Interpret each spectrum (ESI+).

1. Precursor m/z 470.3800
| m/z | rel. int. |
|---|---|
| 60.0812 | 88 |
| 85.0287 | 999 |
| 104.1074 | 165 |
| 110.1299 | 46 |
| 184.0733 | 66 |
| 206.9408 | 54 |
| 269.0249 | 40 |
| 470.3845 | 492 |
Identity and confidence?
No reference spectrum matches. Formula: undetermined. By mass alone: 104.1074 C5H14NO+, 85.0287 C4H5O2+, 60.0812 C3H10N+. RT = 6.6 min

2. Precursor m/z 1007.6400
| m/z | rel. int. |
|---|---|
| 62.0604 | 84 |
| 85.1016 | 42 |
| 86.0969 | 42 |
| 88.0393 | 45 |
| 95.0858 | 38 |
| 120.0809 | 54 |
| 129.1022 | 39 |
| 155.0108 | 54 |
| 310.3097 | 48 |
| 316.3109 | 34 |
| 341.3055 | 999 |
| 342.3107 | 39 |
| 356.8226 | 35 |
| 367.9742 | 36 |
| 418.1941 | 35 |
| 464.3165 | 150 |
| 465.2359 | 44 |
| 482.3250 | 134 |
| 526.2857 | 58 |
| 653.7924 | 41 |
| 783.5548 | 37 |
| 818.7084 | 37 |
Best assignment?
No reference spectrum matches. Formula: undetermined. By mass alone: 120.0809 C8H10N+, 62.0604 C2H8NO+. RT = 6.7 min

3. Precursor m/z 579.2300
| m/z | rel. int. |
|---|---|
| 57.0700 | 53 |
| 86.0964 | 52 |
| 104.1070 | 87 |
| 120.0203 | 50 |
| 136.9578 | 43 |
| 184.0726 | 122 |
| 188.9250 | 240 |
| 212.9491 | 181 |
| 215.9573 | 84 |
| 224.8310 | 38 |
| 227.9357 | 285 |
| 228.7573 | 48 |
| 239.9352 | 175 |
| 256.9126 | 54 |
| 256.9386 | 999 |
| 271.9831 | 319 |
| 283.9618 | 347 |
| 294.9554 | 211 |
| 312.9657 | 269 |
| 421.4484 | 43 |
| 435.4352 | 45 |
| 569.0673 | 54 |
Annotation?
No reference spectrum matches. Formula: undetermined. By mass alone: 104.1070 C5H14NO+, 86.0964 C5H12N+, 57.0700 C4H9+. RT = 6.8 min

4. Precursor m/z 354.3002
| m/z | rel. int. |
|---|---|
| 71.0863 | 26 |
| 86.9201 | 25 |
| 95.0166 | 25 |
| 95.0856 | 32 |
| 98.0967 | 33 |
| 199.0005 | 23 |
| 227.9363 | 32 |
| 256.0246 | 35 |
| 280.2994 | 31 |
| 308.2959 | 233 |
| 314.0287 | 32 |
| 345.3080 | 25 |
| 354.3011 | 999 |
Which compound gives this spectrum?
Likely formula C21H39NO3 ([M+H]+, ion C21H40NO3+). Confidence 0.87. RT = 6.8 min.
Assigned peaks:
  71.0863 = C5H11+
  95.0856 = C7H11+
  98.0967 = C6H12N+
  280.2994 = C19H38N+ (loss of C2H2O3)
  308.2959 = C20H38NO+ (loss of CH2O2)
  354.3011 = C21H40NO3+ precursor

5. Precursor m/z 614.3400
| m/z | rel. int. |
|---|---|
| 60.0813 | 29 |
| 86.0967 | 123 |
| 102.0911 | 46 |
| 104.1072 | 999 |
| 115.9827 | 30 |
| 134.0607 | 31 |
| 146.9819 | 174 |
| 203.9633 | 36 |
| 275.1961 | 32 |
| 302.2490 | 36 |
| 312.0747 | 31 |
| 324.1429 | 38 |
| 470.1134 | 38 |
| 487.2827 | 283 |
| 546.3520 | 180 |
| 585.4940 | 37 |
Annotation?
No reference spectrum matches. Formula: undetermined. By mass alone: 104.1072 C5H14NO+, 86.0967 C5H12N+. RT = 6.8 min

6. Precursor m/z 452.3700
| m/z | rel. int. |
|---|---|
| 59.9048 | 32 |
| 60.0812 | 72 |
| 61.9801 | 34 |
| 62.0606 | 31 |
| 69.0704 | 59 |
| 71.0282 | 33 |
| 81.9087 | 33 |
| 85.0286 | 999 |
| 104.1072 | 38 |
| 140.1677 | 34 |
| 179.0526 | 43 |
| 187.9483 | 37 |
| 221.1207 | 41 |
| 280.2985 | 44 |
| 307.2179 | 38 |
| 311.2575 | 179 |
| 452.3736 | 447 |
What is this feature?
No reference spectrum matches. Formula: undetermined. By mass alone: 85.0286 C4H5O2+, 69.0704 C5H9+, 60.0812 C3H10N+. RT = 6.8 min

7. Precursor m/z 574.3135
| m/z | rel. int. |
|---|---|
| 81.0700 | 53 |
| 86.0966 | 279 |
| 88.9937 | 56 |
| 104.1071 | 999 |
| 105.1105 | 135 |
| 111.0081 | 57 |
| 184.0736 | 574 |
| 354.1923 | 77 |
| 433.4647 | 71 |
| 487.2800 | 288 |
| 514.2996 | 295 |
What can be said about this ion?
Likely formula C28H48NO9P ([M+H]+, ion C28H49NO9P+). Confidence 0.85. RT = 7.0 min.
Assigned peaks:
  81.0700 = C6H9+
  86.0966 = C5H12N+
  104.1071 = C5H14NO+
  111.0081 = C5H3O3+
  184.0736 = C5H15NO4P+
  354.1923 = C18H28NO6+

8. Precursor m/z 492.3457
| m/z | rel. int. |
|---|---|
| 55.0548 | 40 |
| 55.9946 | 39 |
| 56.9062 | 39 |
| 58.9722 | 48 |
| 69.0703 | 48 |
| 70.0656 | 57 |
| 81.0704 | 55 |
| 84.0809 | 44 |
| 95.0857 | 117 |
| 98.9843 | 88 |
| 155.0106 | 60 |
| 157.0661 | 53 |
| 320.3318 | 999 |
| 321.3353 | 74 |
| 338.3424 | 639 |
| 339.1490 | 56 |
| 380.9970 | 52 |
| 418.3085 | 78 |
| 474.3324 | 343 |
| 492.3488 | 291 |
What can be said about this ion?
Probably LPE O-20:2, C25H50NO6P, as [M+H]+. Confidence 0.85. RT = 7.0 min.
Assigned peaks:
  69.0703 = C5H9+
  70.0656 = C4H8N+
  81.0704 = C6H9+
  84.0809 = C5H10N+
  95.0857 = C7H11+
  98.9843 = H4O4P+
  155.0106 = C3H8O5P+
  320.3318 = C22H42N+ (loss of C3H9O6P)
  338.3424 = C22H44NO+ (loss of C3H7O5P)
  418.3085 = C22H45NO4P+ (loss of C3H6O2)
  492.3488 = C25H51NO6P+ precursor

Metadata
Source: Mus musculus
MS platform: Q Exactive
Preparation in this study: Tissue extracted with methanol-water (1:1), sulfadimethoxine internal standard; reverse phase C18 LC-MS/MS on Q Exactive, positive electrospray.
Sample: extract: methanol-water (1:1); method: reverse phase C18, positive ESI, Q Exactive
Dataset: ABX 3D Mouse Plates 1-16
MassIVE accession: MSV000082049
